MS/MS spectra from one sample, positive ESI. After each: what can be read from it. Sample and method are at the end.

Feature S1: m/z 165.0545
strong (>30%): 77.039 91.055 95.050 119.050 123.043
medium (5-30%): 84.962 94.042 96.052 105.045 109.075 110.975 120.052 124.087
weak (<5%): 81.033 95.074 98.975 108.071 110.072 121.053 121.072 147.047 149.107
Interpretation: Best ion formula, uncertain: C9H9O3+. A better scan would help confirm this. It comes off at 0.4 min.
Peak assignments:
  123.043 = C7H7O2+ (loss of C2H2O)
  119.050 = C8H7O+ (loss of CH2O2)
  95.050 = C6H7O+ (loss of C3H2O2)
  91.055 = C7H7+ (loss of C2H2O3)
  81.033 = C5H5O+ (loss of C4H4O2)
  77.039 = C6H5+ (loss of C3H4O3)

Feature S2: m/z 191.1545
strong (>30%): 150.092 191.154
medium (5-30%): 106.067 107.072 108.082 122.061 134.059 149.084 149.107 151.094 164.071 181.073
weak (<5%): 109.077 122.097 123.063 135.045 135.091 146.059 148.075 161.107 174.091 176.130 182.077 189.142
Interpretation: Best ion formula, uncertain: C12H19N2+. The call may need more than this one scan. It comes off at 3.4 min.

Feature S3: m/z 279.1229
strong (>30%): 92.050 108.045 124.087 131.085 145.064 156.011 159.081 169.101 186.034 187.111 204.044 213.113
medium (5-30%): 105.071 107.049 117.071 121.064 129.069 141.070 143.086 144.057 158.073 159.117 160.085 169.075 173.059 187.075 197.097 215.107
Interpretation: Likely formula C15H18O5 ([M+H]+, ion C15H19O5+). It comes off at 3.5 min.
Peak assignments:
  215.107 = C14H15O2+ (loss of CH2O2 + H2O)
  213.113 = C11H17O4+ (loss of C4H2O)
  187.111 = C13H15O+ (loss of C2H4O4)
  187.075 = C12H11O2+ (loss of C3H8O3)
  169.101 = C13H13+
  159.117 = C12H15+
  159.081 = C11H11O+
  158.073 = C11H10O+•
  145.064 = C10H9O+
  144.057 = C10H8O+•
  143.086 = C11H11+
  141.070 = C11H9+
  131.085 = C10H11+
  121.064 = C8H9O+
  117.071 = C9H9+
  107.049 = C7H7O+
  105.071 = C8H9+

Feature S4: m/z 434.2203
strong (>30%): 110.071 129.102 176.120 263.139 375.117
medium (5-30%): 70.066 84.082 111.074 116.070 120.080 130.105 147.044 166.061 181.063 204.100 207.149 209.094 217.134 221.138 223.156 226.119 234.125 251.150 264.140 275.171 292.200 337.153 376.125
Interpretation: By mass alone: 129.102 C6H13N2O+, 120.080 C8H10N+, 110.071 C5H8N3+, 70.066 C4H8N+. Often a marker: 110.071 (histidine immonium), 70.066 (proline immonium); isomers are possible. No confident formula. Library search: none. It comes off at 3.8 min.

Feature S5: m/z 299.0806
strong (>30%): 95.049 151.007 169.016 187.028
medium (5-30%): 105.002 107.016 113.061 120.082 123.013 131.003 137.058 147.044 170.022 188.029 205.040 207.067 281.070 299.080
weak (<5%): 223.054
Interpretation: Probably not a sample metabolite as such: calcium adduct ion, CaC12H19O6+. It comes off at 3.9 min.

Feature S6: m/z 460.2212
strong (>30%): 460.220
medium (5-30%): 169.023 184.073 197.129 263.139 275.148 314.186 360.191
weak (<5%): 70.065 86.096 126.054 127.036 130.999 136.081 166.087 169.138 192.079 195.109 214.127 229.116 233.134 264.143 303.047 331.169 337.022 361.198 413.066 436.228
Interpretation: Best ion formula, uncertain: C22H35KN3O5+. This ion alone may not settle the call. It comes off at 4.0 min.
Peak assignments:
  460.220 = precursor
  314.186 = C18H24N3O2+
  263.139 = C14H19N2O3+
  197.129 = C10H17N2O2+
  192.079 = C9H15KNO+
  166.087 = C9H12NO2+
  126.054 = C6H8NO2+
  86.096 = C5H12N+
  70.065 = C4H8N+

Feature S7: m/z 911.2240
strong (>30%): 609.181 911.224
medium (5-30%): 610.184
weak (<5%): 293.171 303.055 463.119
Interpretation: Best ion formula, uncertain: C41H44NaO22+. It comes off at 4.3 min.
Peak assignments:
  911.224 = precursor
  463.119 = C29H19O6+
  303.055 = C8H15O12+
Candidates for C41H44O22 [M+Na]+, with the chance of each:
  0.06 CC1OC(OCC2OC(Oc3c(-c4ccc(O)c(O)c4)oc4cc(O)cc(O)c4c3=O)C(OC3OCC(O)(COC(=O)C=Cc4ccc(O)cc4)C3O)C(O)C2O)C(O)C(O)C1O
  0.05 camelliquercetiside C, CC1OC(OCC2OC(Oc3c(-c4ccc(O)c(O)c4)oc4cc(O)cc(O)c4c3=O)C(OC(=O)C=Cc3ccc(O)cc3)C(OC3OCC(O)C(O)C3O)C2O)C(O)C(O)C1O
  0.89 something else

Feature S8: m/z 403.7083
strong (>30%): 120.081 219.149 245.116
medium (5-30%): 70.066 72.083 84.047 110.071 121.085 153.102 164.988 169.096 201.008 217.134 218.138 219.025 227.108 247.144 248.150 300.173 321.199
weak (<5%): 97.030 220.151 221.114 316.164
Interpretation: By mass alone: 153.102 C8H13N2O+, 120.081 C8H10N+, 110.071 C5H8N3+, 70.066 C4H8N+. Often a marker: 120.081 (phenylalanine immonium), 70.066 (proline immonium); isomers are possible. No confident formula. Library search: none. It comes off at 4.4 min.

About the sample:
Source given for the study: food metagenome
MS platform: maXis
Preparation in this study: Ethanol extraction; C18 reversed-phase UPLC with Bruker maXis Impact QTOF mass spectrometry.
This injection: extract: ethanol; material: food; method: C18 RP-UPLC, Bruker maXis Impact QTOF
Dataset: ONR - Human Diet - QTOF
MassIVE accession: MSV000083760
